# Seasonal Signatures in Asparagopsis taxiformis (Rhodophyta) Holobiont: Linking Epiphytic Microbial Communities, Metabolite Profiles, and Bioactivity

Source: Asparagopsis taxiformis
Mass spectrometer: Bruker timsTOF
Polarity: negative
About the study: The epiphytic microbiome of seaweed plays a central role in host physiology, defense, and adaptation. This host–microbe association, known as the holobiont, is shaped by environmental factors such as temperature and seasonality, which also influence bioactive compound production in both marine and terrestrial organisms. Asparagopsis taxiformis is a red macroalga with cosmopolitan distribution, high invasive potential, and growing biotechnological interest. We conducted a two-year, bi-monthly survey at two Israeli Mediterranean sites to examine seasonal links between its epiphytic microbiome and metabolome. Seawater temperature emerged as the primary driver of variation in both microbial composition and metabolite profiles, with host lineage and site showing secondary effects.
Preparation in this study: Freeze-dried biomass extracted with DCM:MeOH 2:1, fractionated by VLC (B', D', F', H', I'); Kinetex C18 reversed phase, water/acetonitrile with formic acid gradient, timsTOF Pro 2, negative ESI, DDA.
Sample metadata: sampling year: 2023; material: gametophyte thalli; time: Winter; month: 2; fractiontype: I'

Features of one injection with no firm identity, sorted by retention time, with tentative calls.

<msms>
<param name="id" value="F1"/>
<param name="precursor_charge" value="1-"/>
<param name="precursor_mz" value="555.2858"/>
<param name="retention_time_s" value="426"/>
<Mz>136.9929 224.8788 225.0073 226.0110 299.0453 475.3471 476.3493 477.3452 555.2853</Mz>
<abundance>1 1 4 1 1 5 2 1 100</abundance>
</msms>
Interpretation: Ion C25H47O11S-, likely [M-H]- of C25H48O11S; structure open.

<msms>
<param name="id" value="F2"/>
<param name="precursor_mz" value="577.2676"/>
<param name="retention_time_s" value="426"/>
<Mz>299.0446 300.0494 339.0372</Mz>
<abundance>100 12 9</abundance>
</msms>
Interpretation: A weak lead: SQMG 16:0, C25H48O11S, [M+Na-2H]-. Another ion of the same compound would help confirm this.
Peak formulas, by exact mass: 339.0372 = C9H16NaO10S-; 299.0446 = C9H15O9S-

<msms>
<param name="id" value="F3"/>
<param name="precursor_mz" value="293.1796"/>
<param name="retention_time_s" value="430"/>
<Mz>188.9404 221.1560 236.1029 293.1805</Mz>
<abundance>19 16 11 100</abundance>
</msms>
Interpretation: The ion is C14H29O4S-. This scan alone may not settle the call.

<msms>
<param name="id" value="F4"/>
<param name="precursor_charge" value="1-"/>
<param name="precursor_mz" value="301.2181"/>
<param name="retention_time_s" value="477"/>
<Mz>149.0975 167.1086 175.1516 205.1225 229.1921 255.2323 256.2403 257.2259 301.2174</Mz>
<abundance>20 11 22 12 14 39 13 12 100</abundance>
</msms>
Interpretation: Best ion formula, uncertain: C20H29O2-.

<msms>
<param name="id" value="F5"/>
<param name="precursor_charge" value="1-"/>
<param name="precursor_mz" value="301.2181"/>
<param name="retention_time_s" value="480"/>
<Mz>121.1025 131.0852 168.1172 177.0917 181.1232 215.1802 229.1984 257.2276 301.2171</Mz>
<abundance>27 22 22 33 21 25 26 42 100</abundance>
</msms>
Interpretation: A weak lead: FA 20:5, C20H30O2, [M-H]-.
Peak formulas, by exact mass: 301.2171 = C20H29O2- (precursor); 257.2276 = C19H29- (loss of CO2); 215.1802 = C16H23- (loss of C4H6O2); 181.1232 = C11H17O2-; 177.0917 = C11H13O2-; 121.1025 = C9H13-

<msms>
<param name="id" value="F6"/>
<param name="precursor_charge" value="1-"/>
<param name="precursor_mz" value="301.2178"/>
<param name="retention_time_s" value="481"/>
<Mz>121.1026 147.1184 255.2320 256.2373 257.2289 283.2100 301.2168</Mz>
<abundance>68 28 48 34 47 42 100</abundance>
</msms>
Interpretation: Ion C20H29O2-, likely [M-H]- of C20H30O2; structure open.

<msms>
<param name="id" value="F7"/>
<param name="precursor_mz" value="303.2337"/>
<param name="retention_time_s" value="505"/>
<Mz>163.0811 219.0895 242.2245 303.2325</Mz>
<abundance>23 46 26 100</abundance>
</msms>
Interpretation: The ion is C20H31O2-. This scan alone may not settle the call.

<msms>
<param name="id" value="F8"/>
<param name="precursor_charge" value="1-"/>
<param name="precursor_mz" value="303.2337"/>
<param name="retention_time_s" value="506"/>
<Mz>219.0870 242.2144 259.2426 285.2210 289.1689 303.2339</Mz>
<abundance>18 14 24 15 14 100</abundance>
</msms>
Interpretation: Ion C20H31O2-, likely [M-H]- of C20H32O2; structure open.
